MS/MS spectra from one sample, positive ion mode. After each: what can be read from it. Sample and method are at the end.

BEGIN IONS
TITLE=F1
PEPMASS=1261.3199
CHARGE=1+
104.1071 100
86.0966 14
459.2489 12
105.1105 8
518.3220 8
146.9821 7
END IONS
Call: By mass alone: 104.1071 C5H14NO+, 86.0966 C5H12N+. No formula scored well. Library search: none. Observed at 375 s.

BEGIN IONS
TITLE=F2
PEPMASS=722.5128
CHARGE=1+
184.0735 100 C5H15NO4P+
359.2599 11 C23H35O3+
86.0967 10 C5H12N+
93.0700 10 C7H9+
364.2605 6 C18H39NO4P+
91.0544 6 C7H7+
67.0545 5 C5H7+
81.0703 5 C6H9+
95.0857 4 C7H11+
185.0766 4
266.2826 4
694.8537 4
117.0695 4
121.1012 4
105.0703 3
79.0544 3
124.9997 3
485.9803 3
426.7675 3
END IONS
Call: Best ion formula, uncertain: C41H73NO7P+. Observed at 513 s.

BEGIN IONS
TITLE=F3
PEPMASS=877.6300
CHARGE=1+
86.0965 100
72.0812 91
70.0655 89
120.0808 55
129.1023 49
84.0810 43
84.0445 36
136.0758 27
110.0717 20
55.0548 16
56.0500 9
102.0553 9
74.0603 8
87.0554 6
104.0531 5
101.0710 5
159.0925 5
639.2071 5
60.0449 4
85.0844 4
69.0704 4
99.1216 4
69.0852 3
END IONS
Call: By mass alone: 136.0758 C8H10NO+, 120.0808 C8H10N+, 110.0717 C5H8N3+, 102.0553 C4H8NO2+, 101.0710 C4H9N2O+, 87.0554 C3H7N2O+, 86.0965 C5H12N+, 84.0810 C5H10N+, 84.0445 C4H6NO+, 74.0603 C3H8NO+, 72.0812 C4H10N+, 70.0655 C4H8N+, 56.0500 C3H6N+, 55.0548 C4H7+. No formula scored well. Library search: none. Observed at 332 s.

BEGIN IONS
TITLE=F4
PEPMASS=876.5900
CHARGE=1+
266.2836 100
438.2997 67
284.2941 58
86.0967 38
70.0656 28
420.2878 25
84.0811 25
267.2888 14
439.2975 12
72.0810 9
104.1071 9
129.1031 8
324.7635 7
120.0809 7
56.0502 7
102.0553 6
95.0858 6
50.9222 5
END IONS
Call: By mass alone: 120.0809 C8H10N+, 104.1071 C5H14NO+, 102.0553 C4H8NO2+, 95.0858 C7H11+, 86.0967 C5H12N+, 84.0811 C5H10N+, 72.0810 C4H10N+, 70.0656 C4H8N+, 56.0502 C3H6N+. No formula scored well. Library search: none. Observed at 382 s.

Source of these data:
Sample origin: Mus musculus
Mass spectrometer: Q Exactive
Material: duodenum
Extract: methanol-water (1:1)
Method: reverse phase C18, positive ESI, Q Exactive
Study: ABX 3D Mouse Plates 1-16
